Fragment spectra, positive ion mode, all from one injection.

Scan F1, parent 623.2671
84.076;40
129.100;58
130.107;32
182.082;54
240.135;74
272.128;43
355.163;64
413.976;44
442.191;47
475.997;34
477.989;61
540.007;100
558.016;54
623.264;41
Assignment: Peaks explained: 272.128 C16H18NO3+, 182.082 C9H12NO3+. Ion formula probably C27H39N6O11+. It comes off at 1.7 min.

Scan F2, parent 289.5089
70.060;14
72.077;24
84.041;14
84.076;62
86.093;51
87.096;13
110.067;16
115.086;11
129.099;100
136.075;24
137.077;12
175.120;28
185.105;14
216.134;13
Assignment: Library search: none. No confident formula. It comes off at 2.9 min.

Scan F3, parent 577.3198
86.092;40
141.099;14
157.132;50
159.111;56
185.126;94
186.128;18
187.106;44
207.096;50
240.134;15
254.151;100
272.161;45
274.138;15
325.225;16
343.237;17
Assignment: Peaks explained: 343.237 C21H31N2O2+, 272.161 C12H22N3O4+, 254.151 C12H20N3O3+. C24H45N6O10+; most likely C24H44N6O10 as [M+H]+. No structure assigned. Likely class: Polypeptides. Estimated probability 0.87. It comes off at 3.1 min.

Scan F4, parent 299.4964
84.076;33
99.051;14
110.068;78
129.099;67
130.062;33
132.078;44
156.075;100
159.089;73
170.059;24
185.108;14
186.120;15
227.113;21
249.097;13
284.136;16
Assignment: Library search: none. No confident formula. It comes off at 3.1 min.

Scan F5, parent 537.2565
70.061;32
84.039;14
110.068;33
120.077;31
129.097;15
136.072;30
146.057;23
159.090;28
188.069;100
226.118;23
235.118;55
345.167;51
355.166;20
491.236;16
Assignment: C25H37N4O9+; most likely C25H36N4O9 as [M+H]+. No structure assigned. This scan alone may not settle the call. Estimated probability 0.87. It comes off at 3.9 min.
Ranked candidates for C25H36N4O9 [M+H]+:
  CCC(C)C(NC(=O)C(Cc1ccccc1)NC(=O)C(CCC(=O)O)NC(=O)C(N)CCC(=O)O)C(=O)O (in silico): 0.06
  CC(C)CC(NC(=O)C(Cc1ccccc1)NC(=O)C(CCC(=O)O)NC(=O)C(N)CCC(=O)O)C(=O)O (in silico): 0.05
  something else: 0.89

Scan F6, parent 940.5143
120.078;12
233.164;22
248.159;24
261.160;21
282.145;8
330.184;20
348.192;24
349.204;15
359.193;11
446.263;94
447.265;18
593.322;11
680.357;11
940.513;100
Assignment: Ion formula probably C46H70N9O12+. Estimated probability 0.68. It comes off at 4.1 min.

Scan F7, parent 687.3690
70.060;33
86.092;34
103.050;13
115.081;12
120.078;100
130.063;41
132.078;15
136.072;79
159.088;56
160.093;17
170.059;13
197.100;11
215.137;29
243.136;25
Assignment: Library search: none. No confident formula. Low-mass fragments fit 103.050 C3H7N2O2+. It comes off at 4.3 min.

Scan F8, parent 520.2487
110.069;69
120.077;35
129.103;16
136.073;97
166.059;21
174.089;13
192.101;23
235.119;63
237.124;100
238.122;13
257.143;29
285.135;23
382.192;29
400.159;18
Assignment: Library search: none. No confident formula. It comes off at 4.7 min.

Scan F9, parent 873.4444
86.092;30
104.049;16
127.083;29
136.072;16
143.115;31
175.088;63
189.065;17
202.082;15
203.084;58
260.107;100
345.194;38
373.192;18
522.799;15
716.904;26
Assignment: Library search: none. No confident formula. Low-mass fragments fit 104.049 C7H6N+. It comes off at 6.1 min.

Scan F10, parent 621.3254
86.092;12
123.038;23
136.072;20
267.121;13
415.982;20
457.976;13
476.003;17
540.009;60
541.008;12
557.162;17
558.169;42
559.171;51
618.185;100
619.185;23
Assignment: Ion formula probably C29H45N6O9+. This scan alone may not settle the call. Much of the strong signal is not assigned to this ion. It comes off at 7.0 min.

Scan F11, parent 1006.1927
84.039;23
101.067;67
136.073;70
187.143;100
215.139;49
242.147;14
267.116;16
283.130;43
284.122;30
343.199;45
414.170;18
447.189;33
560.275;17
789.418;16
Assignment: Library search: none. No confident formula. It comes off at 7.2 min.

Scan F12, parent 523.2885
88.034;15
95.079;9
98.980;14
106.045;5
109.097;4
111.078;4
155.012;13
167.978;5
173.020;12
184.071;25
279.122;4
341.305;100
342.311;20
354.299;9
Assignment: Ion formula probably C24H39N6O7+. The call may need more than this one scan. It comes off at 8.4 min.

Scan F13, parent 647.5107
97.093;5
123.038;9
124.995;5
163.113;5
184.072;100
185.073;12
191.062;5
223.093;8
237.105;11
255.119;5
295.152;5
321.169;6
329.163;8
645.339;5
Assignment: Ion formula C35H72N2O6P+; adduct and structure open. It comes off at 10.1 min.

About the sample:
Source: Homo sapiens
Mass spectrometer: maXis
Preparation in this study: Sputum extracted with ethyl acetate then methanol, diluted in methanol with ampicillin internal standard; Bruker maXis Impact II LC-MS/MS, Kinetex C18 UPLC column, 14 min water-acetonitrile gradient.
Material: sputum
Extract: ethyl acetate and methanol
Method: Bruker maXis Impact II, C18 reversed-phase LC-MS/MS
Clinical group: cystic fibrosis
Study: Longitudinal CF Sputum Samples
